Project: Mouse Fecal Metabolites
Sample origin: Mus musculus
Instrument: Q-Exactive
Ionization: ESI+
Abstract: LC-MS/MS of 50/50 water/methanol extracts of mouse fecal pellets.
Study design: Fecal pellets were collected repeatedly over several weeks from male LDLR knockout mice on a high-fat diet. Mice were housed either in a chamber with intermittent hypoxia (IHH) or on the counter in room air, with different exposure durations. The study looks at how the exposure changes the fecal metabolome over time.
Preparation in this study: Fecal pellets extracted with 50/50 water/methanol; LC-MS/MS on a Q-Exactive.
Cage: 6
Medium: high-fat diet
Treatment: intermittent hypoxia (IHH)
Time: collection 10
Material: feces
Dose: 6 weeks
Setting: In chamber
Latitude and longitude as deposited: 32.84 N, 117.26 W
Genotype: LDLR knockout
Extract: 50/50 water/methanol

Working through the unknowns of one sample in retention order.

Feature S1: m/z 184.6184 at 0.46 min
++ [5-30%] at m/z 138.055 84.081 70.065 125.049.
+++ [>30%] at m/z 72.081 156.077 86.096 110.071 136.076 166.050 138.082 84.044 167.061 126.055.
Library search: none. No formula scored well.

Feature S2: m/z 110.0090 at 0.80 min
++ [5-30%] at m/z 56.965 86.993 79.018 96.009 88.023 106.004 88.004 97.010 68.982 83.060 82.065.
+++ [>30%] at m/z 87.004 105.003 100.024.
Likely magnesium adduct ion: MgC3H4NO2+.

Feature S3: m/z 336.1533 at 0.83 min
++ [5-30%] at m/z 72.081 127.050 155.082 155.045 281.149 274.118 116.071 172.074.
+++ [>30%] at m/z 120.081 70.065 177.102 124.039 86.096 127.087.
Ion formula probably C14H23N3NaO5+. This ion alone may not settle the call.

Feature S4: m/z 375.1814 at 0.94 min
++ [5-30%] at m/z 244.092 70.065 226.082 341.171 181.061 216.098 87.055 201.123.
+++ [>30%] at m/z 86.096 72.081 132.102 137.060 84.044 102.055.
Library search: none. No formula scored well. By mass alone: 86.096 C5H12N+, 84.044 C4H6NO+, 72.081 C4H10N+.

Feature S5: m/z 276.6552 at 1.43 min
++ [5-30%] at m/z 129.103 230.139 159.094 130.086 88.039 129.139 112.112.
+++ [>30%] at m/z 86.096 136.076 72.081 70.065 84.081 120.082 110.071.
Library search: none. No formula scored well. By mass alone: 72.081 C4H10N+, 70.065 C4H8N+.

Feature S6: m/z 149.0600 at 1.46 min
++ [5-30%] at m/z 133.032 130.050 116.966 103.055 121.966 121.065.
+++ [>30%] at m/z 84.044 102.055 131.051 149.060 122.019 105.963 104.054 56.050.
Fragment formulas: 121.065 C8H9O+, 103.055 C8H7+. Ion formula probably C9H9O2+. Much of the strong signal is not assigned to this ion.

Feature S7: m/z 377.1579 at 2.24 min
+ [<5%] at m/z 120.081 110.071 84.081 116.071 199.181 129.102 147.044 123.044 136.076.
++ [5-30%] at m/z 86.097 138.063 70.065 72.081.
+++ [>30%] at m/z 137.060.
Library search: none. No formula scored well. By mass alone: 86.097 C5H12N+, 72.081 C4H10N+, 70.065 C4H8N+.

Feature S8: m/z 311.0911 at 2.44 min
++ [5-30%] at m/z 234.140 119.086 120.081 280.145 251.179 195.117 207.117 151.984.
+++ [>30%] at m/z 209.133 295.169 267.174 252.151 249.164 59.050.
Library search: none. No formula scored well. By mass alone: 120.081 C8H10N+, 119.086 C9H11+, 59.050 C3H7O+.

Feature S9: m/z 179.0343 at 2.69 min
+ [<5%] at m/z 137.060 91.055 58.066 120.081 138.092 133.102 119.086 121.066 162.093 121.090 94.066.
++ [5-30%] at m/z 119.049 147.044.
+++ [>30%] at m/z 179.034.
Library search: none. No formula scored well. By mass alone: 91.055 C7H7+.

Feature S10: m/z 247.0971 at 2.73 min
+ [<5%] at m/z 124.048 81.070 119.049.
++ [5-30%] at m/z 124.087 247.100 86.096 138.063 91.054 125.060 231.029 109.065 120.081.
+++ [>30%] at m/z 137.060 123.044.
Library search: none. No formula scored well. By mass alone: 91.054 C7H7+, 86.096 C5H12N+.

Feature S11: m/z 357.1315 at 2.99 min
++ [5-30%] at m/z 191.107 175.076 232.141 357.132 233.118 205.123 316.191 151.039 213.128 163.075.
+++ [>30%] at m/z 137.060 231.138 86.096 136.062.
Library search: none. No formula scored well. By mass alone: 86.096 C5H12N+.

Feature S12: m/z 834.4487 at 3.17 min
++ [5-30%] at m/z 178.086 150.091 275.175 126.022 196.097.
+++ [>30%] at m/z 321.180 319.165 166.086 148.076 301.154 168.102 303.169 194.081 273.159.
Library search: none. No formula scored well.

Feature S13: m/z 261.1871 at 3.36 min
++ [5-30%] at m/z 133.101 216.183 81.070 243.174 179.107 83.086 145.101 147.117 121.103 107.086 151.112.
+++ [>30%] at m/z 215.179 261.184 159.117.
C17H25O2+; most likely C17H24O2 as [M+H]+. No structure assigned.

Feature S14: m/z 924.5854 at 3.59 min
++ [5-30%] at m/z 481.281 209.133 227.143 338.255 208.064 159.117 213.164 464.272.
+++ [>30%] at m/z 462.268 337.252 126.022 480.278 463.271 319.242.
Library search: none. No formula scored well. By mass alone: 159.117 C12H15+.

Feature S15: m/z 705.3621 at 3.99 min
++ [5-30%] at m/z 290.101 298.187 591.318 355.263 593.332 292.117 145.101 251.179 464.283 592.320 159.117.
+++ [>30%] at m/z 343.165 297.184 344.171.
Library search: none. No formula scored well. By mass alone: 159.117 C12H15+, 145.101 C11H13+.
